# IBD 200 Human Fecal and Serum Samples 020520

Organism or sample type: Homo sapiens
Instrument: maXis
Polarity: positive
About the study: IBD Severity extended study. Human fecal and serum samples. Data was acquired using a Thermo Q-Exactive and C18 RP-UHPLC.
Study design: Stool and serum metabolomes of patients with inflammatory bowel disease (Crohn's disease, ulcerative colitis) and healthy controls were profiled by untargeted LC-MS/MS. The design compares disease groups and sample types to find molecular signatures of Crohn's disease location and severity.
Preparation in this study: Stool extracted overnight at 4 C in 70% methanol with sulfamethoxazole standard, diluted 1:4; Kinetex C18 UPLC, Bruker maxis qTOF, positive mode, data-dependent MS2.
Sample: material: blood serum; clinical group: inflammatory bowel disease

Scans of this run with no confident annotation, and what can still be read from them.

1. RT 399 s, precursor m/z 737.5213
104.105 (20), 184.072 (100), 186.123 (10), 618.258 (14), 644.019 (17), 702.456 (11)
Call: Probably SM 36:6;O3, C41H73N2O7P, as [M+H]+.
Peak formulas, by exact mass: 104.105 = C5H14NO+

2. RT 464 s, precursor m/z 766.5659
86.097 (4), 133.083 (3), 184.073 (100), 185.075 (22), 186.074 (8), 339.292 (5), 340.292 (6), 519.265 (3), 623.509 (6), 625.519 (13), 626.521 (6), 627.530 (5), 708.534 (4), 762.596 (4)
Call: Ion C40H81NO10P+, likely [M+H]+ of C40H80NO10P; structure open. Likely class: Glycerophospholipids.
Peak formulas, by exact mass: 86.097 = C5H12N+; 186.074 = C8H12NO4+; 625.519 = C34H74O7P+

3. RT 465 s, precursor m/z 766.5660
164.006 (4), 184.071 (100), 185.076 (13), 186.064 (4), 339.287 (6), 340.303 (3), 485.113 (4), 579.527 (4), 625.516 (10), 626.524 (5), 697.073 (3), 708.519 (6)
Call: Ion C40H81NO10P+, likely [M+H]+ of C40H80NO10P; structure open. This scan alone may not settle the call.
Peak formulas, by exact mass: 339.287 = C21H39O3+; 625.516 = C34H74O7P+; 626.524 = C37H73NO4P+; 708.519 = C37H75NO9P+

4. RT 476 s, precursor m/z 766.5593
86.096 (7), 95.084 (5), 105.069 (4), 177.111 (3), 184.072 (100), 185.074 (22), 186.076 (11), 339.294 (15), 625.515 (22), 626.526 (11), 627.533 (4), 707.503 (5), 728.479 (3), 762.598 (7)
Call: Tentative composition C40H81NO10P+. This scan alone may not settle the call.
Peak formulas, by exact mass: 86.096 = C5H12N+; 95.084 = C7H11+; 105.069 = C8H9+; 625.515 = C34H74O7P+; 626.526 = C37H73NO4P+

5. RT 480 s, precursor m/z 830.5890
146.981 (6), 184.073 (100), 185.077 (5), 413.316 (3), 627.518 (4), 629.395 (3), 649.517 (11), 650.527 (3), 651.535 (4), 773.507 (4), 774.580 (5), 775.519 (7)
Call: Tentative composition C45H85NO10P+.

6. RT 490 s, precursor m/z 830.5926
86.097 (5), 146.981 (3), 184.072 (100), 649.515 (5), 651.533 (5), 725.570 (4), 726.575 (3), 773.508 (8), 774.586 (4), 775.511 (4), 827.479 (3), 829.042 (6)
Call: Tentative composition C45H85NO10P+.
Peak formulas, by exact mass: 86.097 = C5H12N+; 725.570 = C39H82O9P+

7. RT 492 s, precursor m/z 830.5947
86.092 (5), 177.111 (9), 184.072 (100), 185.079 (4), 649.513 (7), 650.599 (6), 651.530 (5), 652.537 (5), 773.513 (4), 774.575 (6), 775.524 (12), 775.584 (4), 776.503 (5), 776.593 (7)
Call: Tentative composition C45H85NO10P+.
Peak formulas, by exact mass: 185.079 = C9H13O4+; 775.584 = C43H84O9P+

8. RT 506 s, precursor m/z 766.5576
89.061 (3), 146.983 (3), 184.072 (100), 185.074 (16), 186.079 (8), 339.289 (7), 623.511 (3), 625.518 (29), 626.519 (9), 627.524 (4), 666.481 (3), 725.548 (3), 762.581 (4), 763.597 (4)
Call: Ion C40H81NO10P+, likely [M+H]+ of C40H80NO10P; structure open. Likely class: Glycerophospholipids. This scan alone may not settle the call.
Peak formulas, by exact mass: 339.289 = C21H39O3+; 625.518 = C34H74O7P+

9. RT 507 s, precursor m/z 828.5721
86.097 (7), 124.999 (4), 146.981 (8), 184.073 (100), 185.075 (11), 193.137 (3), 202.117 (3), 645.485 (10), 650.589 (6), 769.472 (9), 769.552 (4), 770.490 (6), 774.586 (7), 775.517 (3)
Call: Tentative composition C45H83NO10P+.
Peak formulas, by exact mass: 86.097 = C5H12N+; 770.490 = C41H73NO10P+

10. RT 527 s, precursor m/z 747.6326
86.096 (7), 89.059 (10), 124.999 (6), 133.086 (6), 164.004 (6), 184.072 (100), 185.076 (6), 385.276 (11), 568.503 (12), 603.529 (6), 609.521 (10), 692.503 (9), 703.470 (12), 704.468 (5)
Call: Tentatively the lipid SM 37:0;O2 (C42H87N2O6P, [M+H]+).
Peak formulas, by exact mass: 86.096 = C5H12N+; 609.521 = C34H74O6P+

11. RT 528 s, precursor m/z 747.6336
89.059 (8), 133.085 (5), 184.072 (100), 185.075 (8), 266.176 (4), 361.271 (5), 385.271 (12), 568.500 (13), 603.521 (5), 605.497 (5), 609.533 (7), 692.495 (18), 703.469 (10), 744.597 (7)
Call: Tentatively the lipid SM 37:0;O2 (C42H87N2O6P, [M+H]+).
Peak formulas, by exact mass: 605.497 = C33H70N2O5P+; 609.533 = C33H74N2O5P+

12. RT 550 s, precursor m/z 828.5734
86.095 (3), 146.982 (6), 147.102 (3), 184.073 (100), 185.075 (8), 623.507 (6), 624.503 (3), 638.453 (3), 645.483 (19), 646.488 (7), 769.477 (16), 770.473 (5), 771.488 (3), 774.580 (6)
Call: Tentative composition C45H83NO10P+.
Peak formulas, by exact mass: 146.982 = C4H4O4P+

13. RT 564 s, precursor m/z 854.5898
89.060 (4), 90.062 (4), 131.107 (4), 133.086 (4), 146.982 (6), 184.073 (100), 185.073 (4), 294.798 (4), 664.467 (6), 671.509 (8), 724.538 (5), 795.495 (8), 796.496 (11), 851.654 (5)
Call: Tentatively the lipid PS 41:4 (C47H84NO10P, [M+H]+).
Peak formulas, by exact mass: 664.467 = C38H67NO6P+

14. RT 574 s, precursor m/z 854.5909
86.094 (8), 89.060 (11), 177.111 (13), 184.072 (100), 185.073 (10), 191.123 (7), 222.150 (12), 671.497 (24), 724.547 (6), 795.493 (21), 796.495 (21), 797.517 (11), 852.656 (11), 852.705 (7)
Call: Tentative composition C45H86NNaO10P+. Another ion of the same compound would help confirm this.

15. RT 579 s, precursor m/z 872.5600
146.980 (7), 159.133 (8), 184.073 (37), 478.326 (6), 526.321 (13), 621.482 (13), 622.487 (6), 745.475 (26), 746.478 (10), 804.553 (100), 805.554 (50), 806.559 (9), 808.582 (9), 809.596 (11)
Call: Tentative composition C48H84KNO8P+.
Peak formulas, by exact mass: 805.554 = C45H83KO7P+
